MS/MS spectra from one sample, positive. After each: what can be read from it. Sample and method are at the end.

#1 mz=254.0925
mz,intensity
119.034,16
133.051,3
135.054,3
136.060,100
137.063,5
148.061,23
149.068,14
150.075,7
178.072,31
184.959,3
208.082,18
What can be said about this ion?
Best ion formula, uncertain: C9H12N5O4+. Eluted at 22 s.

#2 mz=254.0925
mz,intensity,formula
119.036,13,
135.052,6,
136.060,100,
137.062,5,
148.060,19,
149.068,21,
150.076,5,
162.076,5,
178.071,39,C7H8N5O+ loss of C2H4O3
208.081,24,C8H10N5O2+ loss of CH2O2
254.089,5,precursor
What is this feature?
Best ion formula, uncertain: C9H12N5O4+. Confidence 0.80. Eluted at 25 s.

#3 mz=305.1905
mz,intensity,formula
67.054,11,C5H7+
95.084,10,C7H11+
108.082,27,C7H10N+
120.080,29,C8H10N+
121.089,29,
122.091,12,
124.074,33,C7H10NO+
138.091,16,C8H12NO+
162.091,11,C10H12NO+
166.085,8,C9H12NO2+
168.098,8,
180.102,100,C10H14NO2+
181.102,8,
246.165,7,
Identity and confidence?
Best ion formula, uncertain: C17H25N2O3+. Confidence 0.66. Eluted at 236 s.

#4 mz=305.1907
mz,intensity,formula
95.085,15,C7H11+
108.080,39,C7H10N+
110.096,9,C7H12N+
120.079,37,C8H10N+
121.087,40,C5H13O3+
122.094,8,
124.074,36,C7H10NO+
134.095,11,C9H12N+
138.090,39,C8H12NO+
162.090,16,C10H12NO+
166.086,10,C9H12NO2+
180.102,100,C10H14NO2+
181.105,15,
245.163,13,C15H21N2O+ loss of C2H4O2
Identity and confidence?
Best ion formula, uncertain: C17H25N2O3+. Confidence 0.66. Eluted at 239 s.

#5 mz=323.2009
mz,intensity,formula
95.086,18,C7H11+
107.073,7,
108.081,100,C7H10N+
109.085,7,
120.081,10,C8H10N+
121.089,14,
124.075,29,C7H10NO+
138.091,20,C8H12NO+
156.102,12,C8H14NO2+
162.090,10,C10H12NO+
167.091,11,
168.101,22,C9H14NO2+
180.101,78,C10H14NO2+
245.163,17,C15H21N2O+ loss of C2H6O3
Best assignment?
Best ion formula, uncertain: C17H27N2O4+. Confidence 0.64. Eluted at 239 s.

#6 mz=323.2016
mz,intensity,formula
95.085,12,C7H11+
108.080,100,C7H10N+
109.084,7,
120.080,10,C8H10N+
121.088,8,C5H13O3+
124.074,21,C7H10NO+
126.089,5,
138.091,23,C8H12NO+
150.092,8,C9H12NO+
156.102,9,C8H14NO2+
166.085,15,C9H12NO2+
168.101,24,C9H14NO2+
180.100,67,C10H14NO2+
245.164,12,C15H21N2O+ loss of C2H6O3
Which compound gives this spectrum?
Best ion formula, uncertain: C17H27N2O4+. Confidence 0.64. Eluted at 243 s.

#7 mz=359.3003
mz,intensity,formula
81.069,49,C6H9+
93.069,39,C7H9+
95.085,64,C7H11+
105.070,18,C8H9+
107.084,66,C8H11+
109.100,45,C8H13+
121.101,73,C9H13+
123.116,19,C9H15+
133.101,29,C10H13+
135.116,100,C10H15+
147.116,21,C11H15+
149.131,57,C11H17+
161.132,18,C12H17+
163.147,36,C12H19+
Annotation?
Tentatively Lithocholic acid, CC(CCC(=O)O)C1CCC2C3CCC4CC(O)CCC4(C)C3CCC12C (C24H40O3, [M+H-H2O]+). Confidence 0.59. Eluted at 438 s.
Ranked candidates for C24H40O3 [M+H-H2O]+: Lithocholic acid, CC(CCC(=O)O)C1CCC2C3CCC4CC(O)CCC4(C)C3CCC12C 59%; CC(CCC(=O)O)C1CCC2C3CCC4CCCC(O)C4(C)C3CCC12C 4%; 7alpha-Hydroxy-5beta-cholan-24-oic Acid, CC(CCC(=O)O)C1CCC2C3C(O)CC4CCCCC4(C)C3CCC12C 3%; other 34%

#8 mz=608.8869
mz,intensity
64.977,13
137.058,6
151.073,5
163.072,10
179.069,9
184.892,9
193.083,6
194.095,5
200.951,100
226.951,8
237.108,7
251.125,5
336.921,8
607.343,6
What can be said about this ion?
Reads as inorganic or metal-containing ion. This scan alone may not settle the call. Confidence 0.78. Eluted at 637 s.

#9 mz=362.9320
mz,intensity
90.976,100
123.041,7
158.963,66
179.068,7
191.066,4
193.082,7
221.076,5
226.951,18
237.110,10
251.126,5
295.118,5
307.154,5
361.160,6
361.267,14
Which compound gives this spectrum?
Reads as inorganic or metal-containing ion. Confidence 0.80. Eluted at 645 s.

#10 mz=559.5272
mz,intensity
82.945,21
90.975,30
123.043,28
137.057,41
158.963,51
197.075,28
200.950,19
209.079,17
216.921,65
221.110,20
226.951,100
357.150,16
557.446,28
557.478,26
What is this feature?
Reads as inorganic or metal-containing ion. This scan alone may not settle the call. Confidence 0.60. Eluted at 650 s.

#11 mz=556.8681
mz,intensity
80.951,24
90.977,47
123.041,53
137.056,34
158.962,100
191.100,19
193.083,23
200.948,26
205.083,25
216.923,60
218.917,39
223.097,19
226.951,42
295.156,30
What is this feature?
Reads as inorganic or metal-containing ion. This scan alone may not settle the call. Confidence 0.66. Eluted at 653 s.

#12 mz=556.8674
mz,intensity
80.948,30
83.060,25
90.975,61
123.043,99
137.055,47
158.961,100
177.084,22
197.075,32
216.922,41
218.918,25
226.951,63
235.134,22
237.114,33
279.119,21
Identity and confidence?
Reads as inorganic or metal-containing ion. This scan alone may not settle the call. Confidence 0.61. Eluted at 657 s.

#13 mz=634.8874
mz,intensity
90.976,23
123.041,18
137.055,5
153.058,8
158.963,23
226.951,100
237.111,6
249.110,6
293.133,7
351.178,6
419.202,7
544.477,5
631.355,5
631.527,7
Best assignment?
Reads as inorganic or metal-containing ion. Confidence 0.80. Eluted at 660 s.

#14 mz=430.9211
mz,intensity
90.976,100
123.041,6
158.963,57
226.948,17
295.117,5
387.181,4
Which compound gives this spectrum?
Reads as inorganic or metal-containing ion. Confidence 0.80. Eluted at 668 s.

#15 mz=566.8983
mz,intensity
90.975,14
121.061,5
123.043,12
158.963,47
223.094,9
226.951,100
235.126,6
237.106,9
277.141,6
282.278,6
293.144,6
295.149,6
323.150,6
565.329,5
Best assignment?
Reads as inorganic or metal-containing ion. This scan alone may not settle the call. Confidence 0.52. Eluted at 668 s.

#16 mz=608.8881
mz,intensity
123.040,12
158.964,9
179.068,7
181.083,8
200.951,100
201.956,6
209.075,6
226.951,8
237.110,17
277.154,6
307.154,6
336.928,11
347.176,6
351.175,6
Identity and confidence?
Reads as inorganic or metal-containing ion. This scan alone may not settle the call. Confidence 0.78. Eluted at 668 s.

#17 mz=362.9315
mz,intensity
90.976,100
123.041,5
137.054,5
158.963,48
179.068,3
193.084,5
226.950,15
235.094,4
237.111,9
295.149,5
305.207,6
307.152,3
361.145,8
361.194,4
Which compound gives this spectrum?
Reads as inorganic or metal-containing ion. Confidence 0.80. Eluted at 678 s.

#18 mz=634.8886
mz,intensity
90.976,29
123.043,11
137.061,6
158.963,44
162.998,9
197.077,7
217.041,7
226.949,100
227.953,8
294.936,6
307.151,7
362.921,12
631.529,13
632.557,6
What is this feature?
Reads as inorganic or metal-containing ion. Confidence 0.80. Eluted at 691 s.

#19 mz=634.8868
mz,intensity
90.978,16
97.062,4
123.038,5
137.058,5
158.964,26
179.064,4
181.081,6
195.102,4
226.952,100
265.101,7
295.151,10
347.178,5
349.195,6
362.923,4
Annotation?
Reads as inorganic or metal-containing ion. Confidence 0.80. Eluted at 692 s.

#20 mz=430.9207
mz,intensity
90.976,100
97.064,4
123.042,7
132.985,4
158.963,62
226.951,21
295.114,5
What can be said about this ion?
Reads as salt cluster ion (C6H6O12Na7+). Confidence 0.84. Eluted at 697 s.

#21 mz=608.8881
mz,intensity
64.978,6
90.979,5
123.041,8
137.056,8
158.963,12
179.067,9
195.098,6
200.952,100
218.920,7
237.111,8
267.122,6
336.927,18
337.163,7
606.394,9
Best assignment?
Reads as inorganic or metal-containing ion. This scan alone may not settle the call. Confidence 0.78. Eluted at 697 s.

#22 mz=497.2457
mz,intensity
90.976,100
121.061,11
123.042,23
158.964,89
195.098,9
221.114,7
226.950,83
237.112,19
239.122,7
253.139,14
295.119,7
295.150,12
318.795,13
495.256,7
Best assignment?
Reads as magnesium adduct ion (MgC18H39N3O11+). Confidence 0.54. Eluted at 703 s.

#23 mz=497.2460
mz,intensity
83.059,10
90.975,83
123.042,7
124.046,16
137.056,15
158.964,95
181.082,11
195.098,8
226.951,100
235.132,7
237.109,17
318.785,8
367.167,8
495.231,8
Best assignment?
Reads as magnesium adduct ion (MgC18H39N3O11+). Confidence 0.54. Eluted at 705 s.

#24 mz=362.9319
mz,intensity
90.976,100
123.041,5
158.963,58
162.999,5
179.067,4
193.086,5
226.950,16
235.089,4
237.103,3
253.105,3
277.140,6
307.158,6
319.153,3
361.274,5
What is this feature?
Reads as inorganic or metal-containing ion. Confidence 0.80. Eluted at 710 s.

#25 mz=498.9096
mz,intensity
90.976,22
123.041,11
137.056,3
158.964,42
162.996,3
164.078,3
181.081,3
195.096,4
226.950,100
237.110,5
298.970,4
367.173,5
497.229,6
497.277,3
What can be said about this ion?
Reads as salt cluster ion (C7H7O14Na8+). Confidence 0.64. Eluted at 711 s.

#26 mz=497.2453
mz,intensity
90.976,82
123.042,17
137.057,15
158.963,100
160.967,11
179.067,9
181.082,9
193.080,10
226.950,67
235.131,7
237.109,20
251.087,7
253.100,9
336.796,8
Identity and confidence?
Reads as magnesium adduct ion (MgC18H39N3O11+). Confidence 0.54. Eluted at 711 s.

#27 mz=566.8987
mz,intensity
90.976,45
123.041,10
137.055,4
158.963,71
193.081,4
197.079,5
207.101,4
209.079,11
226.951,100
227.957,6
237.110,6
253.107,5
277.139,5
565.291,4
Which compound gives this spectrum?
Reads as inorganic or metal-containing ion. Confidence 0.80. Eluted at 715 s.

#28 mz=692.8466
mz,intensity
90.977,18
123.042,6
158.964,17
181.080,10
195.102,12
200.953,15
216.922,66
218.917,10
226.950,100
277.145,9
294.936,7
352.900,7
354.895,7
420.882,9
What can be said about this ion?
Reads as inorganic or metal-containing ion. Confidence 0.80. Eluted at 718 s.

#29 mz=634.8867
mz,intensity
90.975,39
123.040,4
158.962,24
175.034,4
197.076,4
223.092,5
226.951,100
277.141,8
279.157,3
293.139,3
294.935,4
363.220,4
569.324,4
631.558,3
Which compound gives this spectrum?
Reads as inorganic or metal-containing ion. Confidence 0.80. Eluted at 723 s.

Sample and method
Organism or sample type: Homo sapiens
Acquired on: maXis
This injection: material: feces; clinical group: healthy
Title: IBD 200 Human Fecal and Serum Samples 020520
